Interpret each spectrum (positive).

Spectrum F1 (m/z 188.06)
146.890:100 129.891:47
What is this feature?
Likely inorganic or metal-containing ion. A better scan would help confirm this. Estimated probability 0.78. Elutes at 599 s.

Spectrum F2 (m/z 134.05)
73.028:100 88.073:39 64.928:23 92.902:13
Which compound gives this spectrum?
Likely inorganic or metal-containing ion. A better scan would help confirm this. Estimated probability 0.78. Elutes at 599 s.

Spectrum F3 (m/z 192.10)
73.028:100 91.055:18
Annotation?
Likely inorganic or metal-containing ion. A better scan would help confirm this. Estimated probability 0.78. Elutes at 599 s.

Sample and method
Organism: Mus musculus
Instrument: ABI Sciex 5600 TripleTOF
Sample metadata: treatment: none (chow diet); genotype: Ahr heterozygous (Ahr+/-); material: serum; chromatography: Reversed phase; ACQUITY UPLC BEH C18 (100 x 2.1mm,1.7um)
Dataset: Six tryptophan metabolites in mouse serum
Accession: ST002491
